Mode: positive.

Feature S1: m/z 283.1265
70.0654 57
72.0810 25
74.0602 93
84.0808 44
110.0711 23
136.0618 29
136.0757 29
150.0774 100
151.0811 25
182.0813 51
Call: Composition C11H20N2NaO5+; not identified further. Another ion of the same compound would help confirm this. RT = 27 s.
Peak formulas, by exact mass: 70.0654 = C4H8N+; 72.0810 = C4H10N+; 74.0602 = C3H8NO+; 84.0808 = C5H10N+ (loss of C6H10NNaO5); 136.0757 = C8H10NO+ (loss of C3H10NNaO4); 182.0813 = C9H12NO3+ (loss of C2H8NNaO2)

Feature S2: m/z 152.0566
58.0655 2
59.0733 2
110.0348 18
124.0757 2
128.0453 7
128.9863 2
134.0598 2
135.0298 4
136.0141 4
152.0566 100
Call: Composition C5H6N5O+; not identified further. Class: Imidazopyrimidines. This scan alone may not settle the call. RT = 27 s.
Peak formulas, by exact mass: 110.0348 = C4H4N3O+ (loss of CH2N2); 135.0298 = C5H3N4O+ (loss of NH3); 152.0566 = C5H6N5O+ precursor

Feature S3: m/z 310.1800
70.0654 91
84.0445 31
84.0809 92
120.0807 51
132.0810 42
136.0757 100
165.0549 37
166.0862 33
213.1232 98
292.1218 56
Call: Fragments with one fitting formula: 136.0757 C8H10NO+, 132.0810 C9H10N+, 120.0807 C8H10N+, 84.0809 C5H10N+, 84.0445 C4H6NO+, 70.0654 C4H8N+. Often a marker: 136.0757 (tyrosine immonium), 120.0807 (phenylalanine immonium), 84.0809 (lysine or pipecolate immonium); isomers are possible. RT = 28 s

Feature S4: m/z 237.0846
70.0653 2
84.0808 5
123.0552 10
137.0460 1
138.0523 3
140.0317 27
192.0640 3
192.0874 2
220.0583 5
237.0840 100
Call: Ion formula probably C9H14N2NaO4+. RT = 28 s.
Peak formulas, by exact mass: 70.0653 = C4H8N+ (loss of C5H6NNaO4); 84.0808 = C5H10N+ (loss of C4H4NNaO4); 123.0552 = C6H7N2O+ (loss of C3H7NaO3); 138.0523 = C5H9NNaO2+ (loss of C4H5NO2); 140.0317 = C4H7NNaO3+ (loss of C5H7NO); 220.0583 = C9H11NNaO4+ (loss of NH3); 237.0840 = C9H14N2NaO4+ precursor

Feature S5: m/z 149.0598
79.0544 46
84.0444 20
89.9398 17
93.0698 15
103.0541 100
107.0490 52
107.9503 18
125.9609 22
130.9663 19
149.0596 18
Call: C9H9O2+; most likely C9H8O2 as [M+H]+. No structure assigned. RT = 30 s.
Peak formulas, by exact mass: 79.0544 = C6H7+ (loss of C3H2O2); 93.0698 = C7H9+ (loss of C2O2); 103.0541 = C8H7+ (loss of CH2O2); 107.0490 = C7H7O+ (loss of C2H2O); 149.0596 = C9H9O2+ precursor

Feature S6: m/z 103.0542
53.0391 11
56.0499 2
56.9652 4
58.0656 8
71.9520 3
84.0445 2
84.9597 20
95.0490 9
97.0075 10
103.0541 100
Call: Ion formula probably C8H7+. The call may need more than this one scan. RT = 30 s

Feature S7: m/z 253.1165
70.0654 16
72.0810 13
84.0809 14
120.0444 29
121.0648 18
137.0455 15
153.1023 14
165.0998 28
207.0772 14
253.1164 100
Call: Ion formula probably C10H18N2NaO4+. Another ion of the same compound would help confirm this. RT = 30 s.
Peak formulas, by exact mass: 70.0654 = C4H8N+ (loss of C6H10NNaO4); 72.0810 = C4H10N+ (loss of C6H8NNaO4); 84.0809 = C5H10N+ (loss of C5H8NNaO4); 120.0444 = C7H6NO+ (loss of C3H12NNaO3); 121.0648 = C8H9O+ (loss of C2H9N2NaO3); 153.1023 = C8H13N2O+ (loss of C2H5NaO3); 165.0998 = C7H14N2NaO+ (loss of C3H4O3); 253.1164 = C10H18N2NaO4+ precursor

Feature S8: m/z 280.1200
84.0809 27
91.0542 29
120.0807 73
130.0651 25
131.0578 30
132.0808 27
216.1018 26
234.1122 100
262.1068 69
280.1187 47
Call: Likely metal adduct ion. RT = 31 s

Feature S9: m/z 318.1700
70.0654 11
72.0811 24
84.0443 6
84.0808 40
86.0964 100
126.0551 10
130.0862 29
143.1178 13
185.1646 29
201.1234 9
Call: Fragments with one fitting formula: 143.1178 C7H15N2O+, 130.0862 C6H12NO2+, 126.0551 C6H8NO2+, 86.0964 C5H12N+, 84.0808 C5H10N+, 84.0443 C4H6NO+, 72.0811 C4H10N+, 70.0654 C4H8N+. Often a marker: 86.0964 (leucine or isoleucine immonium), 84.0808 (lysine or pipecolate immonium); isomers are possible. RT = 32 s

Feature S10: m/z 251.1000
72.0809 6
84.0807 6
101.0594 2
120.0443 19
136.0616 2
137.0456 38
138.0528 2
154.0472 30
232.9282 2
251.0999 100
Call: Ion formula probably C10H16N2NaO4+. This scan alone may not settle the call. RT = 32 s.
Peak formulas, by exact mass: 72.0809 = C4H10N+ (loss of C6H6NNaO4); 84.0807 = C5H10N+ (loss of C5H6NNaO4); 120.0443 = C7H6NO+ (loss of C3H10NNaO3); 138.0528 = C5H9NNaO2+ (loss of C5H7NO2); 154.0472 = C5H9NNaO3+ (loss of C5H7NO); 251.0999 = C10H16N2NaO4+ precursor

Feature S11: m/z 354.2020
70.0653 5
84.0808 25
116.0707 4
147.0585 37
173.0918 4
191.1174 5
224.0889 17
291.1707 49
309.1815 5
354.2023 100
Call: Ion formula probably C17H28N3O5+. Another ion of the same compound would help confirm this. RT = 33 s.
Peak formulas, by exact mass: 70.0653 = C4H8N+; 84.0808 = C5H10N+; 116.0707 = C5H10NO2+; 173.0918 = C7H13N2O3+ (loss of C10H15NO2); 191.1174 = C11H15N2O+ (loss of C6H13NO4); 291.1707 = C16H23N2O3+ (loss of CH5NO2); 309.1815 = C16H25N2O4+ (loss of CH3NO); 354.2023 = C17H28N3O5+ precursor

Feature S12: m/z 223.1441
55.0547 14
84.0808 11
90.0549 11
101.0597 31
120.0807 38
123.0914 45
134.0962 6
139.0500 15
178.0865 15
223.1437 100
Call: Ion formula probably C12H19N2O2+. RT = 33 s.
Peak formulas, by exact mass: 55.0547 = C4H7+ (loss of C8H12N2O2); 84.0808 = C5H10N+ (loss of C7H9NO2); 90.0549 = C3H8NO2+ (loss of C9H11N); 101.0597 = C5H9O2+ (loss of C7H10N2); 120.0807 = C8H10N+ (loss of C4H9NO2); 123.0914 = C7H11N2+ (loss of C5H8O2); 134.0962 = C9H12N+ (loss of C3H7NO2); 139.0500 = C6H7N2O2+ (loss of C6H12); 178.0865 = C10H12NO2+ (loss of C2H7N); 223.1437 = C12H19N2O2+ precursor

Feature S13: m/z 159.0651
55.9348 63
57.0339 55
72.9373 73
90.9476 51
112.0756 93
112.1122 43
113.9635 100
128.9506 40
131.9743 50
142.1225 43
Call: Fragments with one fitting formula: 57.0339 C3H5O+. RT = 34 s

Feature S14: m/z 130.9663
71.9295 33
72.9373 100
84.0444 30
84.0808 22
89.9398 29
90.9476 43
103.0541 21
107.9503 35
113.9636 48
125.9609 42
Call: Likely inorganic or metal-containing ion. RT = 34 s

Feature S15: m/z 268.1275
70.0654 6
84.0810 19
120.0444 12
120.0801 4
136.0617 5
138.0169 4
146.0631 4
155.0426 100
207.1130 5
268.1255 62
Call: C10H19N3NaO4+; most likely C10H19N3O4 as [M+Na]+. No structure assigned. RT = 34 s.
Peak formulas, by exact mass: 70.0654 = C4H8N+ (loss of C6H11N2NaO4); 84.0810 = C5H10N+ (loss of C5H9N2NaO4); 120.0444 = C7H6NO+ (loss of C3H13N2NaO3); 120.0801 = C8H10N+ (loss of C2H9N2NaO4); 138.0169 = C4H5NNaO3+ (loss of C6H14N2O); 155.0426 = C4H8N2NaO3+ (loss of C6H11NO); 268.1255 = C10H19N3NaO4+ precursor
Ranked candidates for C10H19N3O4 [M+Na]+: Ile-Asn, CCC(C)C(N)C(=O)NC(CC(N)=O)C(=O)O 9%; leucylasparagine, CC(C)CC(N)C(=O)NC(CC(N)=O)C(=O)O 5%; none of these 86%

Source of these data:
Sample origin: Mus musculus
Mass spectrometer: Q Exactive
Material: stool
Strain: C57BL/6N
Latitude and longitude as deposited: 42.06 N, 87.67 W
Method: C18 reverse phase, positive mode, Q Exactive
Sleep: ad libitum
Treatment: BBS (control)
Time: post stress
Extract: methanol-water (1:1)
Project: ONR Primary - Stool
MassIVE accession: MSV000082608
